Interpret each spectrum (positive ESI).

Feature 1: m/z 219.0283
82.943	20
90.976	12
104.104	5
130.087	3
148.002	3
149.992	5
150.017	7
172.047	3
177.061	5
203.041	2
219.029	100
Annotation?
Reads as inorganic or metal-containing ion. A better scan would help confirm this. Confidence 0.77. RT 0.3 min.

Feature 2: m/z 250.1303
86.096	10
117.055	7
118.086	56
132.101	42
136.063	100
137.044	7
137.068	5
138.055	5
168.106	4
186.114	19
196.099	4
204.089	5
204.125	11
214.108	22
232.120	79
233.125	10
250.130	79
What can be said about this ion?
C10H20NO6+; most likely C10H19NO6 as [M+H]+. No structure assigned. Confidence 0.92. RT 0.3 min.
Peak assignments: 250.130 precursor; 232.120 C10H18NO5+ loss of H2O; 214.108 C10H16NO4+ loss of 2 H2O; 204.125 C9H18NO4+ loss of CH2O2; 204.089 C8H14NO5+ loss of C2H6O; 196.099 C10H14NO3+ loss of 3 H2O; 186.114 C9H16NO3+ loss of CH2O2 + H2O; 138.055 C7H8NO2+; 137.044 C4H9O5+; 132.101 C6H14NO2+; 118.086 C5H12NO2+; 117.055 C5H9O3+; 86.096 C5H12N+
Ranked candidates for C10H19NO6 [M+H]+: CC(C)C(NCC(=O)C(O)C(O)CO)C(=O)O 23%; O=C(O)C1CCCN1CC(O)C(O)C(O)CO 9%; Conagenin, CC(O)C(C)C(O)C(=O)NC(C)(CO)C(=O)O 4%; other 64%

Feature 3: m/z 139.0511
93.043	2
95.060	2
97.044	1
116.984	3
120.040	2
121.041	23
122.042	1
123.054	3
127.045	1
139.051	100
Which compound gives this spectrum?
Tentatively Urocanic acid, O=C(O)C=Cc1cnc[nH]1 (C6H6N2O2, [M+H]+). Confidence 0.63. RT 0.4 min.
Peak assignments: 139.051 precursor; 121.041 C6H5N2O+ loss of H2O; 95.060 C5H7N2+ loss of CO2; 93.043 C5H5N2+ loss of CH2O2
Ranked candidates for C6H6N2O2 [M+H]+: Urocanic acid, O=C(O)C=Cc1cnc[nH]1 63%; other 37%

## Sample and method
Source: Mus musculus
Acquired on: maXis
Study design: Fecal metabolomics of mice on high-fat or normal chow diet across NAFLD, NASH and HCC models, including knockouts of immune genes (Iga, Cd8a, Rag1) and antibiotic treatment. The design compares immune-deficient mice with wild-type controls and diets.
Extract: ethanol-water (9:1)
Method: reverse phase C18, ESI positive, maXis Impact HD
Material: feces
Time: 11 months
Health: NASH, obese, no IgM
Antibiotics: none
Strain: C57Bl/6
Treatment: high-fat diet
Project: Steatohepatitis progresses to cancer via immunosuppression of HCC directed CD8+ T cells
